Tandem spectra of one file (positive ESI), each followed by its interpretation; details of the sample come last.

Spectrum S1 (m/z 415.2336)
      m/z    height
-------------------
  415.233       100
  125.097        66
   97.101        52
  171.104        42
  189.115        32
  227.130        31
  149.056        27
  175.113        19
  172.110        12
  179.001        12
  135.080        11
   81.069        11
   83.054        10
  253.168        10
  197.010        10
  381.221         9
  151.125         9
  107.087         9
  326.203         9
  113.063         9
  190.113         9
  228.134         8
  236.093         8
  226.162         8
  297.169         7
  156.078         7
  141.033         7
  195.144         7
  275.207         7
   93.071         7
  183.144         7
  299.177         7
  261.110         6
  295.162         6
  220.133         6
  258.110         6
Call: The ion is C21H35O8+. A better scan would help confirm this. RT 3.6 min.

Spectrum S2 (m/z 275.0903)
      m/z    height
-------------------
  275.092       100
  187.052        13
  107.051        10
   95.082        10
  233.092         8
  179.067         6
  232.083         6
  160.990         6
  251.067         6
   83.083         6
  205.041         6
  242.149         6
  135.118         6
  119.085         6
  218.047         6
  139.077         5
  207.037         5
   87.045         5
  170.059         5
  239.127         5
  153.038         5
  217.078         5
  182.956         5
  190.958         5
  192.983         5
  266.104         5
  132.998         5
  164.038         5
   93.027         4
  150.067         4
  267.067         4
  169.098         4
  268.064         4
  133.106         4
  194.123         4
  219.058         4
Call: Losses from the precursor: HNCO to 232.083. Small ions: 169.098 C8H13N2O2+, 87.045 C4H7O2+. RT 3.6 min.

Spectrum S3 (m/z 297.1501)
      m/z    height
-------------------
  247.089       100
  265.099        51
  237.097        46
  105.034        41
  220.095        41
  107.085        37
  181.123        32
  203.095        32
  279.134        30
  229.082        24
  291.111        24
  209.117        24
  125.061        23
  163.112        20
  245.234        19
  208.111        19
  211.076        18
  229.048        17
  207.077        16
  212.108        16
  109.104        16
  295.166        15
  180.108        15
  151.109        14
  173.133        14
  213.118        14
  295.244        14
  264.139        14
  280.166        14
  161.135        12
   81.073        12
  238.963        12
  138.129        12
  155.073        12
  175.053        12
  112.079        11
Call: Tentative composition C19H21O3+. A better scan would help confirm this. Much of the strong signal is not assigned to this ion. RT 3.3 min.

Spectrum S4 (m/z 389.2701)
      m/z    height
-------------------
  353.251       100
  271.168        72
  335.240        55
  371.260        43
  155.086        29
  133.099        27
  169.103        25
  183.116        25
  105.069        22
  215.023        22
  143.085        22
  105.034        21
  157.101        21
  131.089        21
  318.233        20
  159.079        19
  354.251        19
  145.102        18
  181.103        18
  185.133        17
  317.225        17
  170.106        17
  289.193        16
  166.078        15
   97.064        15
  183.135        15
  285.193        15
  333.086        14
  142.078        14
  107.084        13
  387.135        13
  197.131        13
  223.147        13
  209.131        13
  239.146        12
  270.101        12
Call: The ion is C24H37O4+. RT 3.6 min.

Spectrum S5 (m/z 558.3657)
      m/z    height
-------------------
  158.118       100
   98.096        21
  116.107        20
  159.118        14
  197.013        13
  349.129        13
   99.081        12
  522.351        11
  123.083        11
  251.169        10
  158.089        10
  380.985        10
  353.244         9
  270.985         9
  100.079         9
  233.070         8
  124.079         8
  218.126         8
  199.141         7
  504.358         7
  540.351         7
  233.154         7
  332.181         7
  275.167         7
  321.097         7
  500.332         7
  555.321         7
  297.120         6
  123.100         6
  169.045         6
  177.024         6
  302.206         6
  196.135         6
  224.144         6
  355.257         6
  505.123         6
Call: Tentative composition C29H52NO9+. RT 3.4 min.
Structure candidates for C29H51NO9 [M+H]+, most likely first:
  CCC1OC(=O)C(C)C(=O)C(C)C(OC2OC(C)CC(N(C)C)C2O)C(C)(O)CC(C)C(=O)C(C)C(O)C1C (7%)
  CCC1OC(=O)C(C)C(=O)C(C)C(OC2OC(C)CC(N(C)C)C2O)C(C)CC(C)C(=O)C(C)C(O)C1(C)O (5%)
  something else (88%)
Assigned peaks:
  297.120 = C11H21O9+
  233.154 = C15H21O2+
  224.144 = C16H18N+
  196.135 = C11H18NO2+
  159.118 = C12H15+
  158.118 = C8H16NO2+
  116.107 = C6H14NO+
  99.081 = C6H11O+
  98.096 = C6H12N+

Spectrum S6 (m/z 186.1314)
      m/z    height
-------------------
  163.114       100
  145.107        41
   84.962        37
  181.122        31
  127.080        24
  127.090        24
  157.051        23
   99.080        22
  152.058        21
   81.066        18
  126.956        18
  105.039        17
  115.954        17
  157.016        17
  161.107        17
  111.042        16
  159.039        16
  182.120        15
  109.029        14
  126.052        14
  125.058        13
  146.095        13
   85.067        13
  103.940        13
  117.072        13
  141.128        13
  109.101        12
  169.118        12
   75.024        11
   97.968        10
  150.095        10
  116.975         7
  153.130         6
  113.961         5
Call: Small ions: 109.101 C8H13+. RT 3.3 min.

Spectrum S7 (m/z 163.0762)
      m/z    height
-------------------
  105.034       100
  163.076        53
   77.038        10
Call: C10H11O2+; most likely C10H10O2 as [M+H]+. No structure assigned. A better scan would help confirm this. RT 3.4 min.
Structure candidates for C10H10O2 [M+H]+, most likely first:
  Benzoylacetone, CC(=O)CC(=O)c1ccccc1 (20%)
  cyclopropyl benzoate, O=C(OC1CC1)c1ccccc1 (13%)
  Allyl benzoate, C=CCOC(=O)c1ccccc1 (12%)
  something else (55%)
Assigned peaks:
  163.076 = C10H11O2+ precursor
  105.034 = C7H5O+ (loss of C3H6O)
  77.038 = C6H5+ (loss of C4H6O2)

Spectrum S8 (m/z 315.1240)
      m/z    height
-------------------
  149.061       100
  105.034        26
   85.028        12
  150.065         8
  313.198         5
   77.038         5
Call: [M+H]+ of C18H18O5; best candidate, uncertain: Diethylene glycol dibenzoate, O=C(OCCOCCOC(=O)c1ccccc1)c1ccccc1. A better scan would help confirm this. RT 3.6 min.
Structure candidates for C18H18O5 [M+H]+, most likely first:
  Diethylene glycol dibenzoate, O=C(OCCOCCOC(=O)c1ccccc1)c1ccccc1 (58%)
  something else (42%)
Assigned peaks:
  149.061 = C9H9O2+
  105.034 = C7H5O+
  85.028 = C4H5O2+

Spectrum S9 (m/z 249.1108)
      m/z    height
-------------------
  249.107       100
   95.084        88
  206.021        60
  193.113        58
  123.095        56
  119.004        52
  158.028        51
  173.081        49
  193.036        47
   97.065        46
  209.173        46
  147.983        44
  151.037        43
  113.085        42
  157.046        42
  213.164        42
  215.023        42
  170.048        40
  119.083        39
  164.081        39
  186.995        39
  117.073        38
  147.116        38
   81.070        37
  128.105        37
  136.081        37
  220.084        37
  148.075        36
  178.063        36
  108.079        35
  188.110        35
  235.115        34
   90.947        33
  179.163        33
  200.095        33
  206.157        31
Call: Tentative composition C12H18NaO4+. A better scan would help confirm this. RT 3.3 min.

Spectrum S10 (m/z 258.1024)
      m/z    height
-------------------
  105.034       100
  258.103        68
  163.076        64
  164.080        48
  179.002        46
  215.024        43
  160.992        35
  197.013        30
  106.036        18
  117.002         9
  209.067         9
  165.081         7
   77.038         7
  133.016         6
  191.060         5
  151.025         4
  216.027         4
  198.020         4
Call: Probably not a sample metabolite as such: calcium adduct ion, CaC10H20NO4+. RT 3.5 min.

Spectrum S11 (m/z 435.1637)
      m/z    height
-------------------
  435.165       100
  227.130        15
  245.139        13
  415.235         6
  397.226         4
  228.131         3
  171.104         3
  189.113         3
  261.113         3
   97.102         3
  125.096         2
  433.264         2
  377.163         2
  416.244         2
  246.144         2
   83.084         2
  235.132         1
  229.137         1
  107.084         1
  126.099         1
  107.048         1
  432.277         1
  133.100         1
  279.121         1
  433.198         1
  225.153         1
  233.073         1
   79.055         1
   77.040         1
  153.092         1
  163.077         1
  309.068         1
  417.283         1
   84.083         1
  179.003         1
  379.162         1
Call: Tentative composition C20H28NaO9+. Another ion of the same compound would help confirm this. RT 3.6 min.

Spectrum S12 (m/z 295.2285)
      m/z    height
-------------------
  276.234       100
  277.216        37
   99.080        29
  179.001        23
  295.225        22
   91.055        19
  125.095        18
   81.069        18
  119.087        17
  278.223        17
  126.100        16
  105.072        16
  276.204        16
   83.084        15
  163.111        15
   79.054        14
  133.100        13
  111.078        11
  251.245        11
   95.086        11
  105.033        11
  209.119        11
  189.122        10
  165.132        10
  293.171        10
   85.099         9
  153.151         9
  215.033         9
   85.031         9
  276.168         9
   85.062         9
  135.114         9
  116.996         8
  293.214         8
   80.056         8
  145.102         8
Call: Tentative composition C18H31O3+. RT 3.5 min.

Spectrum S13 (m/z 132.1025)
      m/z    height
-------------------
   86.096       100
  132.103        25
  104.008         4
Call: C6H14NO2+; most likely C6H13NO2 as [M+H]+. No structure assigned. Class: Carboxylic acids and derivatives. A better scan would help confirm this. RT 3.3 min.
Structure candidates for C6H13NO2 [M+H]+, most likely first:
  Leucine, CC(C)CC(N)C(=O)O (21%)
  Isoleucine, CCC(C)C(N)C(=O)O (4%)
  something else (75%)
Assigned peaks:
  132.103 = C6H14NO2+ precursor
  86.096 = C5H12N+ (loss of CH2O2)

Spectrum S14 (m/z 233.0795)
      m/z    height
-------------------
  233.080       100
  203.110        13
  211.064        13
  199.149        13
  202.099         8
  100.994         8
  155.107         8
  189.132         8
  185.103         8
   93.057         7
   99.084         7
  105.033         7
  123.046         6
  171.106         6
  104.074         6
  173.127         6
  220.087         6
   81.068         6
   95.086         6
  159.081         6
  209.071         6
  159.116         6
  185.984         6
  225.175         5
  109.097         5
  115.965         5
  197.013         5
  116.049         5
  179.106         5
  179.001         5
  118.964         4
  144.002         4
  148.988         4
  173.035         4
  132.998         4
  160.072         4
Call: Tentative composition C11H14NaO4+. A better scan would help confirm this. RT 3.5 min.

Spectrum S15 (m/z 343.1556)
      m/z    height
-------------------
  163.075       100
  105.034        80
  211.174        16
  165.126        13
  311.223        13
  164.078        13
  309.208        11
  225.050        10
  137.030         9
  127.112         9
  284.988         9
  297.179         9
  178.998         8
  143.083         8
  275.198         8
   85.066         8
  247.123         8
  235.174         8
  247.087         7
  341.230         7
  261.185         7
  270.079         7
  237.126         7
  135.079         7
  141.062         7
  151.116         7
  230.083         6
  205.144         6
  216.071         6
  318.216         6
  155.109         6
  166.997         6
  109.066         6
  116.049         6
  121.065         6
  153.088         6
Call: The ion is C20H23O5+. RT 3.3 min.

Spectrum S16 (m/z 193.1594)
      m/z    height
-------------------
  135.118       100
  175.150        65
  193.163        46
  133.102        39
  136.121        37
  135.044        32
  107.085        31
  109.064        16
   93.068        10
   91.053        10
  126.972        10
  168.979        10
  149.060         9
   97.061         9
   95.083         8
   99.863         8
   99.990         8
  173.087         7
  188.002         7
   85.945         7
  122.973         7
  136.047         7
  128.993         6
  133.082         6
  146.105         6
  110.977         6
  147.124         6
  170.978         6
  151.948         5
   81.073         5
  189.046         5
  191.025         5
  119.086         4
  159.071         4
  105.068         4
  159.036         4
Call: C13H21O+; most likely C13H20O as [M+H]+. No structure assigned. A better scan would help confirm this. RT 3.4 min.
Structure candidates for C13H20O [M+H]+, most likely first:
  Ionone, CC(=O)C=CC1C(C)=CCCC1(C)C (9%)
  1-(3-methyl-6-prop-1-en-2-ylcyclohex-2-en-1-yl)propan-2-one, C=C(C)C1CCC(C)=CC1CC(C)=O (5%)
  pseudoionone, CC(=O)C=CC=C(C)CCC=C(C)C (3%)
  something else (83%)
Assigned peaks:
  135.118 = C10H15+ (loss of C3H6O)
  133.102 = C10H13+ (loss of C3H8O)
  119.086 = C9H11+ (loss of C4H10O)
  109.064 = C7H9O+ (loss of C6H12)
  107.085 = C8H11+ (loss of C5H10O)

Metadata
Species: Homo sapiens
Instrument: maXis
Study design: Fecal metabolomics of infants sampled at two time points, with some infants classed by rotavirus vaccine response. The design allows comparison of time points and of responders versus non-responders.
Extract: ethanol extraction
Recent antibiotic use: <1 week
Material: stool
Title: CMI - UVA Fecal Metabolomics 10.11.2018
